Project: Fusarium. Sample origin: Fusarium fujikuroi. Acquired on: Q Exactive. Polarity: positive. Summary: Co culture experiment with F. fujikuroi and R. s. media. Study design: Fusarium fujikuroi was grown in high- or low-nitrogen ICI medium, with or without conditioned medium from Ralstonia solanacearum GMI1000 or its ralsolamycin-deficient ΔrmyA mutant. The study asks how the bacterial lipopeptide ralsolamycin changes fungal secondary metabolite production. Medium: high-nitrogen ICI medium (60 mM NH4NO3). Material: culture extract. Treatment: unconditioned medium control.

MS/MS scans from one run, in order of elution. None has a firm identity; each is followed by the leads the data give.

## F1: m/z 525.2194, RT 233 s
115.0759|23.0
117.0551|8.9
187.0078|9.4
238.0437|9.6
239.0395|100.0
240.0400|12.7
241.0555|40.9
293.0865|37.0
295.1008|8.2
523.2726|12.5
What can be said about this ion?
Fragments with one fitting formula: 117.0551 C5H9O3+, 115.0759 C6H11O2+.

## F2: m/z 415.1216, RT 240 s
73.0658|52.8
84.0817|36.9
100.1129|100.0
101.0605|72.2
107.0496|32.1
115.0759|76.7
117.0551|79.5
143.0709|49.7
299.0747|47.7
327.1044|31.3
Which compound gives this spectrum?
Fragments with one fitting formula: 117.0551 C5H9O3+, 115.0759 C6H11O2+, 107.0496 C7H7O+, 101.0605 C5H9O2+, 100.1129 C6H14N+, 84.0817 C5H10N+, 73.0658 C4H9O+.

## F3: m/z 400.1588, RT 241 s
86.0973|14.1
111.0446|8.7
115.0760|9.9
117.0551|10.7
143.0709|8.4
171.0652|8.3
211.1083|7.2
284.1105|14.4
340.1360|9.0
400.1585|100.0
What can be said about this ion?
Fragments with one fitting formula: 117.0551 C5H9O3+, 115.0760 C6H11O2+, 111.0446 C6H7O2+, 86.0973 C5H12N+.
